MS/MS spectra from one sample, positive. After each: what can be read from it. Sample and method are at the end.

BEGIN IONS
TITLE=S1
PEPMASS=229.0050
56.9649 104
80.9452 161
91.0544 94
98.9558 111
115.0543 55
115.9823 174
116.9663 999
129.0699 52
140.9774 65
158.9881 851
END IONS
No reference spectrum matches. Formula: undetermined. Collision energy 60.

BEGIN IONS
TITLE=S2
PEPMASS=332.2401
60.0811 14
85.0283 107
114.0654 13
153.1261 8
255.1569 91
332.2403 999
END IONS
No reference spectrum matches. Formula: undetermined. Small ions: 85.0283 C4H5O2+, 60.0811 C3H10N+. Collision energy 15.

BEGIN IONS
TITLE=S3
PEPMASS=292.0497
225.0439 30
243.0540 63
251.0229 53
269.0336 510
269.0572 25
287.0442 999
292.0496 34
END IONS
Reads as metal adduct ion. A better scan would help confirm this. Collision energy 20.

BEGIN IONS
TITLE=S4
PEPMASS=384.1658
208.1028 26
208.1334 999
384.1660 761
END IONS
Tentative composition C18H26NO8+. Collision energy 10.
Chance of each structure for C18H25NO8 [M+H]+: Cc1cc(C2CCCCC2)n(OC2OC(C(=O)O)C(O)C(O)C2O)c(=O)c1 (0.49) | other (0.51)

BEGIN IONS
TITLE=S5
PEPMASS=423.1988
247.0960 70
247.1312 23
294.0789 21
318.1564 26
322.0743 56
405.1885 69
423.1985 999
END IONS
Composition C18H35N2O5S2+; not identified further. A better scan would help confirm this. Collision energy 10.

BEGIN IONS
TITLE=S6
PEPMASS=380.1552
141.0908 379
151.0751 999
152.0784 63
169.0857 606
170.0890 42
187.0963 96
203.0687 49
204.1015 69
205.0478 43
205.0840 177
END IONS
Likely formula C15H22O10 ([M+NH4]+, ion C15H26NO10+). Collision energy 20.

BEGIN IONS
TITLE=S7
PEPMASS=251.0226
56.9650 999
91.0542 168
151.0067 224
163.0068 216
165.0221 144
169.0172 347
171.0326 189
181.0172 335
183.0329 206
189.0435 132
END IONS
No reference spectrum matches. Formula: undetermined. Neutral losses: C3H2O3 to 165.0221. Small ions: 91.0542 C7H7+. Collision energy 60.

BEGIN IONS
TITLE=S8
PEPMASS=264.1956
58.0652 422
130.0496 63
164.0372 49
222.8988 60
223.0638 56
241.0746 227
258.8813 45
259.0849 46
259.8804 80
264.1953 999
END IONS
Tentatively Tramadol, COc1cccc(C2(O)CCCCC2CN(C)C)c1 or a related isomer (C16H25NO2, [M+H]+). Collision energy 10.

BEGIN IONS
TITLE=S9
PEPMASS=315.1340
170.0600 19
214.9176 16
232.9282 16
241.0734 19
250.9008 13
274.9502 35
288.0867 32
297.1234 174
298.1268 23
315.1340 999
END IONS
Tentative composition C17H19N2O4+. Collision energy 10.

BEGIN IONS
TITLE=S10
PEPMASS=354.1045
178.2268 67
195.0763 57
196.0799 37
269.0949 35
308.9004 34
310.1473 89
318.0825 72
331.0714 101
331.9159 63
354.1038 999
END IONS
Composition C13H24NO6S2+; not identified further. A better scan would help confirm this. Collision energy 10.

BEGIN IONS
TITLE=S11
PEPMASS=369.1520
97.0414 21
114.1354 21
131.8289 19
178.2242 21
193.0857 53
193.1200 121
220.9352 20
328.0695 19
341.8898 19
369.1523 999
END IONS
Tentative composition C16H26NaO8+. A better scan would help confirm this. Collision energy 10.

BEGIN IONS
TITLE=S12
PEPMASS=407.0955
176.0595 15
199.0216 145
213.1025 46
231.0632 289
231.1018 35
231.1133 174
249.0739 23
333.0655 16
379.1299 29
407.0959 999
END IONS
Main product ions: 249.0739 C11H14NaO5+, 231.1018 C14H15O3+, 231.0632 C11H12NaO4+, 199.0216 C6H8NaO6+. Likely formula C17H20O10 ([M+Na]+, ion C17H20NaO10+). Collision energy 10.

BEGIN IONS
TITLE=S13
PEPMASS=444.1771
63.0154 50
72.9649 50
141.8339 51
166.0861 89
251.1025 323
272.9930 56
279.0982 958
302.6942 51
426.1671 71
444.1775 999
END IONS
Likely formula C22H25N3O7 ([M+H]+, ion C22H26N3O7+). Collision energy 10.
Chance of each structure for C22H25N3O7 [M+H]+: Asp-Tyr-Phe, NC(CC(=O)O)C(=O)NC(Cc1ccc(O)cc1)C(=O)NC(Cc1ccccc1)C(=O)O (0.30) | other (0.70)

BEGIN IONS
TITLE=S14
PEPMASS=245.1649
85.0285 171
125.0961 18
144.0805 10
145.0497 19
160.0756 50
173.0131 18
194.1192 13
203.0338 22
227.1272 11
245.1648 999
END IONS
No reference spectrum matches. Formula: undetermined. Small ions: 160.0756 C10H10NO+, 125.0961 C8H13O+. Collision energy 15.

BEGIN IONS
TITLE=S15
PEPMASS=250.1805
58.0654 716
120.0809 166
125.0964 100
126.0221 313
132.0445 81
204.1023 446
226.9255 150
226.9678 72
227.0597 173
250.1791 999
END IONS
Likely formula C15H23NO2 ([M+H]+, ion C15H24NO2+). Collision energy 15.

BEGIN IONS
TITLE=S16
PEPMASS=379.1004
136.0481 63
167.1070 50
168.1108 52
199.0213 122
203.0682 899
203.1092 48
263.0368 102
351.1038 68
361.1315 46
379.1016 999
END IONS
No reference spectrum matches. Formula: undetermined. Neutral losses: C6H8O6 to 203.0682. Small ions: 167.1070 C10H15O2+. Collision energy 15.

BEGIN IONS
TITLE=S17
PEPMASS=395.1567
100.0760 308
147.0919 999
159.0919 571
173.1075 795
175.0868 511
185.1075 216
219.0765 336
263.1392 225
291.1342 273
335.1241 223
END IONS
Likely formula C17H22N4O7 ([M+H]+, ion C17H23N4O7+). Collision energy 40.

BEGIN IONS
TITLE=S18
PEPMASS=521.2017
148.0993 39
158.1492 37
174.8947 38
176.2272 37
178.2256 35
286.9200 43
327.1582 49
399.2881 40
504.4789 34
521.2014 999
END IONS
Tentative composition C26H33O11+. A better scan would help confirm this. Collision energy 15.

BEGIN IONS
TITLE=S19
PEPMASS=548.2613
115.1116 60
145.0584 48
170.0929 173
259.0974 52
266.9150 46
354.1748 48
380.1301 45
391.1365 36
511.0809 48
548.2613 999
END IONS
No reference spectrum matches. Formula: undetermined. Small ions: 170.0929 C7H12N3O2+, 115.1116 C7H15O+. Collision energy 25.

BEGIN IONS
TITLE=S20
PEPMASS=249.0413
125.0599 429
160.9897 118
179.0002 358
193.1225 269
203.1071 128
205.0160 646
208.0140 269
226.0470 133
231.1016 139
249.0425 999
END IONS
Tentative composition C13H5N4O2+. Possibly formed in the source. Collision energy 20.

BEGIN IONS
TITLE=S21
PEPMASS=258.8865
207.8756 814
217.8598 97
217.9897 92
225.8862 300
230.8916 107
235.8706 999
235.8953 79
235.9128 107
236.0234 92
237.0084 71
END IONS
Likely iron adduct ion: Fe2C4H5NO5+. Collision energy 20.

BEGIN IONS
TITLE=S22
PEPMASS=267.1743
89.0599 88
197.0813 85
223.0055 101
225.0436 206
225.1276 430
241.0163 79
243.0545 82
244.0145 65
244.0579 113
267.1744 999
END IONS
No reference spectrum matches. Formula: undetermined. Neutral losses: C3H6 to 225.1276. Small ions: 89.0599 C4H9O2+. Collision energy 20.

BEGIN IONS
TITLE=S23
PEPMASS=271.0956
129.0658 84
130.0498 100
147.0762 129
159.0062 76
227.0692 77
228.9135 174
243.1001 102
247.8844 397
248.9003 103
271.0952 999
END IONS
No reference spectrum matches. Formula: undetermined. Neutral losses: CO to 243.1001. Small ions: 147.0762 C5H11N2O3+, 129.0658 C5H9N2O2+. Collision energy 20.

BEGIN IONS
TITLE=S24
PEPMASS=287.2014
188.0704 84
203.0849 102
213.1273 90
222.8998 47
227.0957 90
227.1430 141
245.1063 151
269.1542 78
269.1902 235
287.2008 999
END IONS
Fragments: 269.1902 C19H25O+, 227.1430 C16H19O+. Tentative composition C19H27O2+. Collision energy 20.

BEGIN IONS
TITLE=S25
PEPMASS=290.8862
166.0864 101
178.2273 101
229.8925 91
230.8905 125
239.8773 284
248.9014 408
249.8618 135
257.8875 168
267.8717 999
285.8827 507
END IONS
Reads as inorganic or metal-containing ion. Collision energy 20.

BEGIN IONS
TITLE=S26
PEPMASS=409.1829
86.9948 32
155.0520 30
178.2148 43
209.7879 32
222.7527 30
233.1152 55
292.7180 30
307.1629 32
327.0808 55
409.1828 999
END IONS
Tentative composition C16H34KO9+. Another ion of the same compound would help confirm this. Collision energy 20.

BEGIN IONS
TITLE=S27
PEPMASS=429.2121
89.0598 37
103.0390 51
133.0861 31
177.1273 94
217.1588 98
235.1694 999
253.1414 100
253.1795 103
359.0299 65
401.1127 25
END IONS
Likely formula C21H32O9 ([M+H]+, ion C21H33O9+). Collision energy 20.

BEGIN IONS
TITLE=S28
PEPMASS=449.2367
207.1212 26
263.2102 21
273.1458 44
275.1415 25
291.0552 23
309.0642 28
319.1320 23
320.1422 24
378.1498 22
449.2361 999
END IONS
Composition C19H38NaO10+; not identified further. Another ion of the same compound would help confirm this. Collision energy 20.

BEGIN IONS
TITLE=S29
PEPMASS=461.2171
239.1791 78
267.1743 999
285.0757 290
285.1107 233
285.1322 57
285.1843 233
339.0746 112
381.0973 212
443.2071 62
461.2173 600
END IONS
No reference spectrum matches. Candidate ion formulas, none certain: C19H34N4O7P+ (score 0.16, explains 56%). Neutral losses: C6H8O6 to 285.1843. Collision energy 20.

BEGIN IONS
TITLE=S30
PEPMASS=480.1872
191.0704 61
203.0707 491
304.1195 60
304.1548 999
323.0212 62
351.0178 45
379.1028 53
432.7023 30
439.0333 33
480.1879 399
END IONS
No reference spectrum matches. Candidate ion formulas, none certain: C23H30NO10+ (score 0.61, explains 49%). Neutral losses: C6H8O6 to 304.1548. Collision energy 20.

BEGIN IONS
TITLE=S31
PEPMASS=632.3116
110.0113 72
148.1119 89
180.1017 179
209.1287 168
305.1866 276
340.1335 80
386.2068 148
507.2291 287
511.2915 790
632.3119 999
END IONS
Tentative composition C31H46N5O7S+. Collision energy 20.

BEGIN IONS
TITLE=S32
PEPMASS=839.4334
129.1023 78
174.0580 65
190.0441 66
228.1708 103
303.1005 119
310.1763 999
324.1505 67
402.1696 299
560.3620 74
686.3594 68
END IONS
Tentative composition C38H63N8O11S+. A better scan would help confirm this. Collision energy 20.

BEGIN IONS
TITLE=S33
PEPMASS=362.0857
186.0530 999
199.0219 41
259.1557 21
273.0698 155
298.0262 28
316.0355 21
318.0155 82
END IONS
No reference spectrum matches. Candidate ion formulas, none certain: C10H21NO11P+ (score 0.15, explains 52%). Neutral losses: C6H8O6 to 186.0530. Collision energy 25.

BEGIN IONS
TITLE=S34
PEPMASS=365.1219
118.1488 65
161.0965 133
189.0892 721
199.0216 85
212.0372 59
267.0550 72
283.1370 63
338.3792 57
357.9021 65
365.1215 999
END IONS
Composition C16H22NaO8+; not identified further. A better scan would help confirm this. Collision energy 25.

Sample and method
Study organism: Homo sapiens
Dataset: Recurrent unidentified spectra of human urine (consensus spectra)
